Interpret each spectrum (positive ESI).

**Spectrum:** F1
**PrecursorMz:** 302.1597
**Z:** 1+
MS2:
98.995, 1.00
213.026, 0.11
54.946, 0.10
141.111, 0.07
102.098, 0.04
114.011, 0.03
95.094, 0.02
The ion is C14H24NO6+. A better scan would help confirm this. Estimated probability 0.97. RT 3284 s.

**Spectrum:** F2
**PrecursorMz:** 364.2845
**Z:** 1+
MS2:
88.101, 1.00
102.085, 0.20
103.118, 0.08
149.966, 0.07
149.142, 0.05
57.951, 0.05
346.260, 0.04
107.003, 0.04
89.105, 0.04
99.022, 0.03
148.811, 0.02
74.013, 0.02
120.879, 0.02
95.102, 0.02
Best ion formula, uncertain: C22H38NO3+. Much of the strong signal is not assigned to this ion. RT 3283 s.

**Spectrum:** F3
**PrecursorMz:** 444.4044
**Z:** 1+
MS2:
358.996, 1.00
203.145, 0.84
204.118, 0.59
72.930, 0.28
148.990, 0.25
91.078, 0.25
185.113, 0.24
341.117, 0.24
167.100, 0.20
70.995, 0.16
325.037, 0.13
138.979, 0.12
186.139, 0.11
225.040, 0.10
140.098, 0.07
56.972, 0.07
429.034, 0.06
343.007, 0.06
Best ion formula, uncertain: C26H54NO4+. Much of the strong signal is not assigned to this ion. RT 3282 s.

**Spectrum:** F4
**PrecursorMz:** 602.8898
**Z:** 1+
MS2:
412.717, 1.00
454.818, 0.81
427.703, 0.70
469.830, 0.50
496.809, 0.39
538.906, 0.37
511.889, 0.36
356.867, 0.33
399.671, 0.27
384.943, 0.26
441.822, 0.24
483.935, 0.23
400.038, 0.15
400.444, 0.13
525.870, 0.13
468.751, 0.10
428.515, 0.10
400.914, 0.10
Reads as inorganic or metal-containing ion. Estimated probability 0.65. RT 3284 s.

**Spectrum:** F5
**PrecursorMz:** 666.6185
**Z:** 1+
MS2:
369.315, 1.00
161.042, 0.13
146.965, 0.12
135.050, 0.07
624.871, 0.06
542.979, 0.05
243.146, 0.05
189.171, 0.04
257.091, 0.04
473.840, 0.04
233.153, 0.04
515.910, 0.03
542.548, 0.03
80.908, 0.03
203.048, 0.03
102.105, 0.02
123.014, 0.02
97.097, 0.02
Ranked ion formulas (unconfirmed): C45H80NO2+, score 0.17. RT 3282 s.

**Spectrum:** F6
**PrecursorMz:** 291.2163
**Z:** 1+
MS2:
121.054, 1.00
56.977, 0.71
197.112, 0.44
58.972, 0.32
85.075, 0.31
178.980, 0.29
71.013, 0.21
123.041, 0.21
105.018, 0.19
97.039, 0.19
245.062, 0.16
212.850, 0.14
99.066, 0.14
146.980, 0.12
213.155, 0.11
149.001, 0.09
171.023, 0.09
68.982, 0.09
Not annotated. RT 3283 s.

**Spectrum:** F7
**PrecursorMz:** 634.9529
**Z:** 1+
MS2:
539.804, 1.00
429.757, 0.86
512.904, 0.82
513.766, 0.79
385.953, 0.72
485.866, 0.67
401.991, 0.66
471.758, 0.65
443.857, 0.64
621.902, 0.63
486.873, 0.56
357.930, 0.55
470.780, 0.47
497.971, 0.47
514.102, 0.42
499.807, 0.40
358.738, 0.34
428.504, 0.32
Reads as inorganic or metal-containing ion. Estimated probability 0.65. RT 3282 s.

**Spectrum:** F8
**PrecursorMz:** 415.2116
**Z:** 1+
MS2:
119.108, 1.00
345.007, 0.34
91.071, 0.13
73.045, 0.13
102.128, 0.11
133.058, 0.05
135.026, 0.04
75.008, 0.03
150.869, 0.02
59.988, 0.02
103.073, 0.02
Best ion formula, uncertain: C24H31O6+. A better scan would help confirm this. RT 3284 s.

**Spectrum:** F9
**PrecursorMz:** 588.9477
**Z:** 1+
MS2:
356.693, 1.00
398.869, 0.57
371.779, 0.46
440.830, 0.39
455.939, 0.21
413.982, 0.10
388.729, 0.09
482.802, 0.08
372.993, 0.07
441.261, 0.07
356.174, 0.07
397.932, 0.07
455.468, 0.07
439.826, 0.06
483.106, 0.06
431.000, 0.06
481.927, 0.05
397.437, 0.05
Reads as inorganic or metal-containing ion. Estimated probability 0.65. RT 3284 s.

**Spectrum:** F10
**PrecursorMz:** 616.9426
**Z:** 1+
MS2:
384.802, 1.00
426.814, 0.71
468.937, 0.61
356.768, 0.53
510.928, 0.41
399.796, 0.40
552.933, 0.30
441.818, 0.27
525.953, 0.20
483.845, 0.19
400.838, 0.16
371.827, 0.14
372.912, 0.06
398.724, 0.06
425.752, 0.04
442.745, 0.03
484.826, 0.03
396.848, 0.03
Reads as inorganic or metal-containing ion. Estimated probability 0.65. RT 3284 s.

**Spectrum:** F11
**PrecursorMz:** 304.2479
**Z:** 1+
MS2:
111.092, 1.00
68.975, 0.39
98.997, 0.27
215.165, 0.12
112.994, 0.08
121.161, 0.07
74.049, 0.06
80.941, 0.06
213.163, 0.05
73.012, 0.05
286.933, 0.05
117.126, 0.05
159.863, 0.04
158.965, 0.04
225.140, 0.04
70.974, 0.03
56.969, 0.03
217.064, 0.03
Best ion formula, uncertain: C16H34NO4+. Another ion of the same compound would help confirm this. Much of the strong signal is not assigned to this ion. RT 3282 s.

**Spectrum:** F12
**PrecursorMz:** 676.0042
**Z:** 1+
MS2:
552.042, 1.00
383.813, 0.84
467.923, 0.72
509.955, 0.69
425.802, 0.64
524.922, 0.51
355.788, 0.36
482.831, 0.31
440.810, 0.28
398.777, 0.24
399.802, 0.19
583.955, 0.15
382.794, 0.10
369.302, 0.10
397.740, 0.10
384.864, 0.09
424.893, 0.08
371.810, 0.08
Reads as inorganic or metal-containing ion. Estimated probability 0.65. RT 3284 s.

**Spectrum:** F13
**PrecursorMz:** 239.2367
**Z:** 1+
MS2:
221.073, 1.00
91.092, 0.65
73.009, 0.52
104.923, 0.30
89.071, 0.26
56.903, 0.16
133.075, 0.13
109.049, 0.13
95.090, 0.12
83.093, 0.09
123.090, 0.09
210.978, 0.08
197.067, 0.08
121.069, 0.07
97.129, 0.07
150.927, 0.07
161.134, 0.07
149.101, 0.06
No annotation. RT 3282 s.

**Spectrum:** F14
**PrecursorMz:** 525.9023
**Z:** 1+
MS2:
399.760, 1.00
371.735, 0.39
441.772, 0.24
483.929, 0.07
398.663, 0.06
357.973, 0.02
Reads as inorganic or metal-containing ion. A better scan would help confirm this. Estimated probability 0.78. RT 3283 s.

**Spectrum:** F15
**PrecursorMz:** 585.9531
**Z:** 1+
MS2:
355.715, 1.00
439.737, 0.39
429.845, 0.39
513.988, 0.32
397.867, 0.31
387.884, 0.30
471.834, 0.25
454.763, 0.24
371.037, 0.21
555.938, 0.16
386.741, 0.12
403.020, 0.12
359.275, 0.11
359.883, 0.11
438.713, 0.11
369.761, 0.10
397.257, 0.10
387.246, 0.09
Reads as inorganic or metal-containing ion. Estimated probability 0.65. RT 3284 s.

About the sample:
Organism: Homo sapiens
Acquired on: Orbitrap Eclipse
Run details: method: MS/MS in quadrupole linear ion trap; material: plasma (NIST SRM 1950 reference material)
Project: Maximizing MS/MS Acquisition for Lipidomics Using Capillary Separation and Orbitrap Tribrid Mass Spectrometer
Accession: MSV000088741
